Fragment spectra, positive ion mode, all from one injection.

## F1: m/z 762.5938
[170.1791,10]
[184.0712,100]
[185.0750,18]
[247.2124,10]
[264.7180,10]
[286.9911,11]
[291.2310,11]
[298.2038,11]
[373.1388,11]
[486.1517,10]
A weak lead: PC 34:0, C42H84NO8P, [M+H]+. A better scan would help confirm this. (p = 0.68). RT 7.3 min.
Assigned peaks: 291.2310 C19H31O2+

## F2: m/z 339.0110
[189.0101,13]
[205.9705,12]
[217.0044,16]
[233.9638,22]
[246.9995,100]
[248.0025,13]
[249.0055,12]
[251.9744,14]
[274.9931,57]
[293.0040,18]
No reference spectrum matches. Candidate ion formulas, none certain: C13H11N2O5S2+, score 0.62. If right, neutral C13H10N2O5S2, [M+H]+. Assuming C13H11N2O5S2+: fragments: 293.0040 C12H9N2O3S2+, 274.9931 C12H7N2O2S2+, 246.9995 C11H7N2OS2+, 189.0101 C9H5N2OS+. Mass differences fit CH2O2 to 293.0040, CH2O2 + H2O to 274.9931. RT 3.9 min.

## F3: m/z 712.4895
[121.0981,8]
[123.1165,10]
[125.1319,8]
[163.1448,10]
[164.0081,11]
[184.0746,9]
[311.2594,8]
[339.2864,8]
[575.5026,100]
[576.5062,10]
Best ion formula, uncertain: C39H71NO8P+. (p = 0.82). RT 9.2 min.
Assigned peaks: 575.5026 C37H67O4+ loss of C2H4NO4P; 339.2864 C21H39O3+; 125.1319 C9H17+; 123.1165 C9H15+

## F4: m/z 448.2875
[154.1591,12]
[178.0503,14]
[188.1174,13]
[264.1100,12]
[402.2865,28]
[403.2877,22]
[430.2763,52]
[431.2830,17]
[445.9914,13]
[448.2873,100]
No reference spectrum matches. No confident formula. Mass differences fit H2O to 430.2763. By mass alone: 154.1591 C10H20N+. RT 9.7 min.

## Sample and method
Study organism: Homo sapiens
Mass spectrometer: maXis
Preparation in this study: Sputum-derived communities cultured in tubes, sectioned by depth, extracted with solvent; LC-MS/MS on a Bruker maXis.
Treatment: untreated
Material: sputum culture section
Study: 3D WinCF Tubes
MassIVE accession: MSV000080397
